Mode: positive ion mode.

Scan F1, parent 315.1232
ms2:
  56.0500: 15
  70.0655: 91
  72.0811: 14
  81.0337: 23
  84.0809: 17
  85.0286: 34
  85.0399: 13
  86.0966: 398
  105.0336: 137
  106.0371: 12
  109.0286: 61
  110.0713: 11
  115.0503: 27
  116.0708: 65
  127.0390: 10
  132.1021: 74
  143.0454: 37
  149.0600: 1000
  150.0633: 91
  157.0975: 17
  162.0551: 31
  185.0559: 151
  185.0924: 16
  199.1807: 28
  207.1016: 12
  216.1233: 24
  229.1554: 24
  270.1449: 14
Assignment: Low-mass fragments fit 132.1021 C6H14NO2+, 116.0708 C5H10NO2+, 109.0286 C6H5O2+, 86.0966 C5H12N+, 70.0655 C4H8N+. Possible markers: 86.0966 (leucine or isoleucine immonium). Elutes at 80 s.

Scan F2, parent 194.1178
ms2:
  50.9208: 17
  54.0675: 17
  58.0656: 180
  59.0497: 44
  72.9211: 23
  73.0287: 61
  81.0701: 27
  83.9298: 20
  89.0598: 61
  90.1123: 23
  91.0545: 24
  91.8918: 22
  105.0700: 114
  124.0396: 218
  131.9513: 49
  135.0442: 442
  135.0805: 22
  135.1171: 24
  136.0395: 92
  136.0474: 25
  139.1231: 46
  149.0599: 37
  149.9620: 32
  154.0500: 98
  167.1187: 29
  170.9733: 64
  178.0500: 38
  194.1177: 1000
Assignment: Ion C11H16NO2+, likely [M+H]+ of C11H15NO2; structure open. Elutes at 87 s.
Assigned peaks: 194.1177 = C11H16NO2+ precursor; 149.0599 = C9H9O2+; 136.0395 = C7H6NO2+; 135.1171 = C10H15+; 135.0805 = C9H11O+; 135.0442 = C8H7O2+; 124.0396 = C6H6NO2+; 105.0700 = C8H9+; 91.0545 = C7H7+; 81.0701 = C6H9+; 73.0287 = C3H5O2+; 59.0497 = C3H7O+; 58.0656 = C3H8N+
Ranked candidates for C11H15NO2 [M+H]+: 3,4-Methylenedioxy-N-methylamphetamine (MDMA), CNC(C)Cc1ccc2c(c1)OCO2: 6%; 1,3-Benzodioxolylbutanamine, CCC(N)Cc1ccc2c(c1)OCO2: 6%; CNC(C)Cc1cccc(C(=O)O)c1 (in silico): 3%; other: 85%

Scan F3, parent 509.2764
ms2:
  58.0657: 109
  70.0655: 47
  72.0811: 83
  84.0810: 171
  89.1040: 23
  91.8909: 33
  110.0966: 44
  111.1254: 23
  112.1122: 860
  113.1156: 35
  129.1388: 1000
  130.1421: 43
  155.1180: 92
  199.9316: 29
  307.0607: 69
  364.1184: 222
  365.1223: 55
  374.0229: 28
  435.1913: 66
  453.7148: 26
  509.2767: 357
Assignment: Candidate ion formulas, none certain: C28H37N4O5+, score 0.17. Low-mass fragments fit 155.1180 C8H15N2O+, 129.1388 C7H17N2+, 112.1122 C7H14N+, 84.0810 C5H10N+, 72.0811 C4H10N+, 58.0657 C3H8N+. Possible markers: 84.0810 (lysine or pipecolate immonium). Elutes at 102 s.

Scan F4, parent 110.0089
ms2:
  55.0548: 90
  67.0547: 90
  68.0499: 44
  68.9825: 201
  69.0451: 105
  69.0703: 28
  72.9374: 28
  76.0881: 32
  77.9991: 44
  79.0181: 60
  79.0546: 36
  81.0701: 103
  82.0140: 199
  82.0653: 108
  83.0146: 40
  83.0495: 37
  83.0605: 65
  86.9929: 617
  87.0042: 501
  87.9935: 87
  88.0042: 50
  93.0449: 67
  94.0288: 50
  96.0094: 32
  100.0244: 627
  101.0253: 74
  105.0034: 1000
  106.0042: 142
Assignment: Probably not a sample metabolite as such: magnesium adduct ion, MgC3H4NO2+. Elutes at 87 s.

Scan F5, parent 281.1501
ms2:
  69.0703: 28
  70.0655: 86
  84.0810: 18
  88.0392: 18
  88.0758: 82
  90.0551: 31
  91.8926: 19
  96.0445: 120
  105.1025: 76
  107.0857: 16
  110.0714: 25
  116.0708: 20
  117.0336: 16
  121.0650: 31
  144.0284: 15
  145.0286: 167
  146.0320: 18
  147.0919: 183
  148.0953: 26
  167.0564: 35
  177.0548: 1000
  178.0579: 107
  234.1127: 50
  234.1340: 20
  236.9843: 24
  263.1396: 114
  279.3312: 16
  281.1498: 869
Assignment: Tentatively COc1cc(C=CC(=O)NCC(O)CCN)ccc1O or a related isomer (C14H20N2O4, [M+H]+). Elutes at 87 s.
Assigned peaks: 281.1498 = C14H21N2O4+ precursor; 263.1396 = C14H19N2O3+; 234.1127 = C13H16NO3+; 177.0548 = C10H9O3+; 147.0919 = C9H11N2+; 145.0286 = C9H5O2+; 105.1025 = C4H13N2O+; 96.0445 = C5H6NO+; 88.0758 = C4H10NO+; 70.0655 = C4H8N+
Ranked candidates for C14H20N2O4 [M+H]+: COc1cc(C=CC(=O)NCC(O)CCN)ccc1O: 37%; COc1cc(C=CC(O)=NCCC(O)CN)ccc1O: 10%; other: 53%

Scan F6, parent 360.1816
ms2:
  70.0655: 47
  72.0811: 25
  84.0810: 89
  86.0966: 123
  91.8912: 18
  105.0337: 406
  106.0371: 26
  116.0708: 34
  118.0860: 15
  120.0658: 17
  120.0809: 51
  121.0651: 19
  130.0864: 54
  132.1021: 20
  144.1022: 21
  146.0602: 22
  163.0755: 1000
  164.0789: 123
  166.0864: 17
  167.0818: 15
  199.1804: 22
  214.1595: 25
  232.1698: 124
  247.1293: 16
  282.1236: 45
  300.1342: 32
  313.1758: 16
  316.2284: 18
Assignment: Tentatively Di(propylene glycol) dibenzoate, CC(COCC(C)OC(=O)c1ccccc1)OC(=O)c1ccccc1 (C20H22O5, [M+NH4]+). Likely class: Benzene and substituted derivatives. Elutes at 60 s.
Assigned peaks: 232.1698 = C15H22NO+; 163.0755 = C10H11O2+; 105.0337 = C7H5O+
Ranked candidates for C20H22O5 [M+NH4]+: Di(propylene glycol) dibenzoate, CC(COCC(C)OC(=O)c1ccccc1)OC(=O)c1ccccc1: 59%; 2-(2-benzoyloxypropoxy)propyl benzoate, CC(COC(=O)c1ccccc1)OCC(C)OC(=O)c1ccccc1: 14%; 2-(1-benzoyloxypropan-2-yloxy)propyl benzoate, CC(COC(=O)c1ccccc1)OC(C)COC(=O)c1ccccc1: 6%; 3-(3-benzoyloxypropoxy)propyl benzoate, O=C(OCCCOCCCOC(=O)c1ccccc1)c1ccccc1: 4%; other: 17%

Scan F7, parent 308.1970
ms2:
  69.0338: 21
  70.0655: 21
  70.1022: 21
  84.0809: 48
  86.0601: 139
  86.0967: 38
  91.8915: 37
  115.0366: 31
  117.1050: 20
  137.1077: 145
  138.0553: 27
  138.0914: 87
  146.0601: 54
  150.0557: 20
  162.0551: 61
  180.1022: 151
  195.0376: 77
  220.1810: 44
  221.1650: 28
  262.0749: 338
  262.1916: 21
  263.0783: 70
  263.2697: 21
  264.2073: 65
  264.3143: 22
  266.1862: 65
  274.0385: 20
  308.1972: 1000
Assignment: Best ion formula, uncertain: C16H26N3O3+. A better scan would help confirm this. Elutes at 97 s.
Assigned peaks: 308.1972 = C16H26N3O3+ precursor; 266.1862 = C14H24N3O2+; 264.2073 = C15H26N3O+; 262.1916 = C15H24N3O+; 221.1650 = C13H21N2O+; 220.1810 = C13H22N3+; 180.1022 = C10H14NO2+; 162.0551 = C9H8NO2+; 150.0557 = C8H8NO2+; 146.0601 = C9H8NO+; 138.0914 = C8H12NO+; 138.0553 = C7H8NO2+; 137.1077 = C8H13N2+; 86.0967 = C5H12N+; 86.0601 = C4H8NO+; 84.0809 = C5H10N+; 70.0655 = C4H8N+; 69.0338 = C4H5O+

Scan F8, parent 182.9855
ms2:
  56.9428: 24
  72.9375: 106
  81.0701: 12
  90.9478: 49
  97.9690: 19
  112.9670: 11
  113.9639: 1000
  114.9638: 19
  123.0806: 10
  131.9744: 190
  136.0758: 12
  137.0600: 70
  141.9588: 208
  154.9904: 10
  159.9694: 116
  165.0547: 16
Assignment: Reads as inorganic or metal-containing ion. Elutes at 71 s.

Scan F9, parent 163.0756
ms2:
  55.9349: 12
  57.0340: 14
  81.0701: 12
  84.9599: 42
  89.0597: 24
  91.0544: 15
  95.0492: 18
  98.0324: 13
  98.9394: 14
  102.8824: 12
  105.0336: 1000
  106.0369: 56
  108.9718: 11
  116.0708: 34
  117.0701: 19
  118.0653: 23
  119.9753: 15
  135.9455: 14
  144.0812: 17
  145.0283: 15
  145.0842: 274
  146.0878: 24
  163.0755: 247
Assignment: Ion C10H11O2+, likely [M+H]+ of C10H10O2; structure open. A better scan would help confirm this. Elutes at 81 s.
Assigned peaks: 163.0755 = C10H11O2+ precursor; 105.0336 = C7H5O+
Ranked candidates: Allyl benzoate, C=CCOC(=O)c1ccccc1 as [M+H]+: 9%; Benzoylacetone, CC(=O)CC(=O)c1ccccc1 as [M+H]+: 6%; CC(C)C(=O)c1ccc(O)c(O)c1 as [M+H-H2O]+: 5%; other: 80%

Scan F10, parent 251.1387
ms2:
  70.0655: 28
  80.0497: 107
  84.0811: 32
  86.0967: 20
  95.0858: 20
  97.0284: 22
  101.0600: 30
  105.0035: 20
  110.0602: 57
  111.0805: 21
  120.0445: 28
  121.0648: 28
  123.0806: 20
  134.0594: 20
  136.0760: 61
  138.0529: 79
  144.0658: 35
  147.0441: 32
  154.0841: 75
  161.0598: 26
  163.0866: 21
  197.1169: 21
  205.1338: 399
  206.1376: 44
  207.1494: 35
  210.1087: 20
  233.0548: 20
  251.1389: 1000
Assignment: Best ion formula, uncertain: C13H19N2O3+. A better scan would help confirm this. Elutes at 66 s.
Assigned peaks: 251.1389 = C13H19N2O3+ precursor; 207.1494 = C12H19N2O+; 205.1338 = C12H17N2O+; 197.1169 = C11H17O3+; 163.0866 = C9H11N2O+; 161.0598 = C10H9O2+; 147.0441 = C9H7O2+; 144.0658 = C6H10NO3+; 136.0760 = C8H10NO+; 134.0594 = C8H8NO+; 123.0806 = C8H11O+; 121.0648 = C8H9O+; 120.0445 = C7H6NO+; 111.0805 = C7H11O+; 110.0602 = C6H8NO+; 101.0600 = C5H9O2+; 97.0284 = C5H5O2+; 95.0858 = C7H11+; 86.0967 = C5H12N+; 84.0811 = C5H10N+; 80.0497 = C5H6N+; 70.0655 = C4H8N+

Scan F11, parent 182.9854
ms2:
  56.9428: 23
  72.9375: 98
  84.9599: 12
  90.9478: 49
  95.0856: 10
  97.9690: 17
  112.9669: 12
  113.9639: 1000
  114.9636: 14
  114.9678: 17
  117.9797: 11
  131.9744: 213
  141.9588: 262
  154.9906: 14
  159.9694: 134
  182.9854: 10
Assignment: Reads as inorganic or metal-containing ion. Elutes at 81 s.

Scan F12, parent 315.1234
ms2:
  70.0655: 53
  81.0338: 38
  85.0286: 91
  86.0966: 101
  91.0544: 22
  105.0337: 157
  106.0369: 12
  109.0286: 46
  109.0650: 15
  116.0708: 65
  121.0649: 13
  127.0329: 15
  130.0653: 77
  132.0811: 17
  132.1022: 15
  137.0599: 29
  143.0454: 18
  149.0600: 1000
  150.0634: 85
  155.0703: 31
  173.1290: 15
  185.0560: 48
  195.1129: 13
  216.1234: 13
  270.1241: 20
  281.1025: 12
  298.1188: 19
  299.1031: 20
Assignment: Low-mass fragments fit 130.0653 C9H8N+, 116.0708 C5H10NO2+, 86.0966 C5H12N+, 85.0286 C4H5O2+, 70.0655 C4H8N+. Elutes at 91 s.

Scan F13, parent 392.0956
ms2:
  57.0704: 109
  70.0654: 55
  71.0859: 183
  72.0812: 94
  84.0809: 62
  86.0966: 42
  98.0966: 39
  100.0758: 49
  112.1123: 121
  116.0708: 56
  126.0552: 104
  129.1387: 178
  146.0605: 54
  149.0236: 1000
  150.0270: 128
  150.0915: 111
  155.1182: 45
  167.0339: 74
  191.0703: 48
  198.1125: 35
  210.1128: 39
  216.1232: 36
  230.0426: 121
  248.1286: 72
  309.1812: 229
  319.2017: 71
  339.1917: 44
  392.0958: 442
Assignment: Candidate ion formulas, none certain: C16H19NNaO9+, score 0.27. Mass differences fit C6H10O5 to 230.0426. Low-mass fragments fit 150.0915 C9H12NO+, 129.1387 C7H17N2+, 126.0552 C6H8NO2+, 116.0708 C5H10NO2+, 112.1123 C7H14N+, 84.0809 C5H10N+, 72.0812 C4H10N+, 71.0859 C5H11+, 70.0654 C4H8N+, 57.0704 C4H9+. Elutes at 75 s.

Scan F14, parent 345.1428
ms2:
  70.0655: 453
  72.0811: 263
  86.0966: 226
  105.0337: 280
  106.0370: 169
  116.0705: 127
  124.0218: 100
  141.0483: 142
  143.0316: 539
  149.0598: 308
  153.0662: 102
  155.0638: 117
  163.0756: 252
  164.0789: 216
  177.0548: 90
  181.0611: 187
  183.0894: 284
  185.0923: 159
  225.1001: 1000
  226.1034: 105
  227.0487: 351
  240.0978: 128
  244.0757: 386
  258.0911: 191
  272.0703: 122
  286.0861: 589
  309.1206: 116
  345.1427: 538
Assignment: Ion C16H22N2NaO5+, likely [M+Na]+ of C16H22N2O5; structure open. This ion alone may not settle the call. Elutes at 87 s.
Assigned peaks: 345.1427 = C16H22N2NaO5+ precursor; 225.1001 = C12H14N2NaO+; 185.0923 = C8H13N2O3+; 183.0894 = C10H12N2Na+; 181.0611 = C8H9N2O3+; 177.0548 = C10H9O3+; 163.0756 = C10H11O2+; 153.0662 = C7H9N2O2+; 149.0598 = C9H9O2+; 143.0316 = C4H8NaO4+; 116.0705 = C5H10NO2+; 105.0337 = C7H5O+; 86.0966 = C5H12N+; 72.0811 = C4H10N+; 70.0655 = C4H8N+

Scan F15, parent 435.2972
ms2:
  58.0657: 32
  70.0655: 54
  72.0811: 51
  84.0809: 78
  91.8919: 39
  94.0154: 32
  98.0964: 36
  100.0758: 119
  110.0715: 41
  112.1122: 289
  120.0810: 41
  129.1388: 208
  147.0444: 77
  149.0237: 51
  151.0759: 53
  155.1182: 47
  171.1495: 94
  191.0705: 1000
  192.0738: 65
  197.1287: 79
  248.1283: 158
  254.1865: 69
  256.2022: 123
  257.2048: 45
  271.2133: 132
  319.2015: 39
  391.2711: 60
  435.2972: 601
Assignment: Candidate ion formulas, none certain: C23H39N4O4+, score 0.69. If right, neutral C23H38N4O4, [M+H]+. Under C23H39N4O4+: fragments: 391.2711 C21H35N4O3+, 271.2133 C13H27N4O2+, 256.2022 C13H26N3O2+, 254.1865 C13H24N3O2+, 248.1283 C14H18NO3+, 197.1287 C10H17N2O2+, 191.0705 C11H11O3+, 171.1495 C9H19N2O+, 155.1182 C8H15N2O+, 151.0759 C9H11O2+, 149.0237 C8H5O3+, 147.0444 C9H7O2+, 129.1388 C7H17N2+, 120.0810 C8H10N+, 112.1122 C7H14N+, 110.0715 C5H8N3+, 100.0758 C5H10NO+, 84.0809 C5H10N+, 72.0811 C4H10N+, 70.0655 C4H8N+. Elutes at 80 s.

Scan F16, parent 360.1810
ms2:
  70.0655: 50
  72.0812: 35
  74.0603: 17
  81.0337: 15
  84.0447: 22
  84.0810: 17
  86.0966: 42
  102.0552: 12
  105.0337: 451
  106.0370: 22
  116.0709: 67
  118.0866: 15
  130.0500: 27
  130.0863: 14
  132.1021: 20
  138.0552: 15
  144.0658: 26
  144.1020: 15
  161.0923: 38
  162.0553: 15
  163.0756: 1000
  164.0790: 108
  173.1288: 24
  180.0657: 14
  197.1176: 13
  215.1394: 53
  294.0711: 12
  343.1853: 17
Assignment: Tentatively Di(propylene glycol) dibenzoate, CC(COCC(C)OC(=O)c1ccccc1)OC(=O)c1ccccc1 (C20H22O5, [M+NH4]+). Likely class: Benzene and substituted derivatives. Elutes at 71 s.
Assigned peaks: 163.0756 = C10H11O2+; 105.0337 = C7H5O+
Ranked candidates for C20H22O5 [M+NH4]+: Di(propylene glycol) dibenzoate, CC(COCC(C)OC(=O)c1ccccc1)OC(=O)c1ccccc1: 61%; 2-(2-benzoyloxypropoxy)propyl benzoate, CC(COC(=O)c1ccccc1)OCC(C)OC(=O)c1ccccc1: 14%; 2-(1-benzoyloxypropan-2-yloxy)propyl benzoate, CC(COC(=O)c1ccccc1)OC(C)COC(=O)c1ccccc1: 6%; 3-(3-benzoyloxypropoxy)propyl benzoate, O=C(OCCCOCCCOC(=O)c1ccccc1)c1ccccc1: 4%; other: 15%

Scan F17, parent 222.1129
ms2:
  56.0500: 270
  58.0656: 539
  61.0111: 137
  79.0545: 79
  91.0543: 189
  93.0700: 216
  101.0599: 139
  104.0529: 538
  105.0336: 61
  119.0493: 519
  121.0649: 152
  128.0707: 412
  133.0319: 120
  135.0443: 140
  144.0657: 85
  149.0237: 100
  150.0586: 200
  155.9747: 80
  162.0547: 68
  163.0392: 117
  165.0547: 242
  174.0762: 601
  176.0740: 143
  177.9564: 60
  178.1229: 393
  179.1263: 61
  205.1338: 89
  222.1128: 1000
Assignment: Best ion formula, uncertain: C12H16NO3+. Elutes at 66 s.
Assigned peaks: 222.1128 = C12H16NO3+ precursor; 178.1229 = C11H16NO+; 165.0547 = C9H9O3+; 163.0392 = C9H7O3+; 162.0547 = C9H8NO2+; 149.0237 = C8H5O3+; 144.0657 = C6H10NO3+; 135.0443 = C8H7O2+; 128.0707 = C6H10NO2+; 121.0649 = C8H9O+; 119.0493 = C8H7O+; 105.0336 = C7H5O+; 101.0599 = C5H9O2+; 93.0700 = C7H9+; 91.0543 = C7H7+; 79.0545 = C6H7+; 58.0656 = C3H8N+; 56.0500 = C3H6N+

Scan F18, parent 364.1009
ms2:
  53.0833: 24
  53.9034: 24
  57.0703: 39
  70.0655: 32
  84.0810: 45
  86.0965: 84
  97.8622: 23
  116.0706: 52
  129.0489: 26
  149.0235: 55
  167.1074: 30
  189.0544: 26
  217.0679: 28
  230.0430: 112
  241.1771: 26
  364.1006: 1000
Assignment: Candidate ion formulas, none certain: C15H19NNaO8+, score 0.55; C12H23KNO9+, score 0.14. If right, neutral C15H19NO8, [M+Na]+. Under C15H19NNaO8+: main product ions: 230.0430 C10H9NNaO4+, 217.0679 C7H14NaO6+, 189.0544 C11H9O3+, 167.1074 C10H15O2+, 149.0235 C8H5O3+, 116.0706 C5H10NO2+, 86.0965 C5H12N+, 84.0810 C5H10N+, 70.0655 C4H8N+, 57.0703 C4H9+. Elutes at 82 s.

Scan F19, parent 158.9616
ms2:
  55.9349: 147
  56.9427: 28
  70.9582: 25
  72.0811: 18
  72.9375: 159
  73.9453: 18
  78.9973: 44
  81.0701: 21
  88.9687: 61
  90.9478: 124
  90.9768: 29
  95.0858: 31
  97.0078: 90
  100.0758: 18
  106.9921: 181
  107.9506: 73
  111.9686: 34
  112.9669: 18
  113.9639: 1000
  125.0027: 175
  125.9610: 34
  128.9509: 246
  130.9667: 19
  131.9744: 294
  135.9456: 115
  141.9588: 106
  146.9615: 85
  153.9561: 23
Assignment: Reads as inorganic or metal-containing ion. Elutes at 93 s.

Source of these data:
Source: Mus musculus
Acquired on: Q Exactive
Sample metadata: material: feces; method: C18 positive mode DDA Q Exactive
Study: Maternal Infant Mouse Antibiotics
Keywords: antibiotics, milk
Accession: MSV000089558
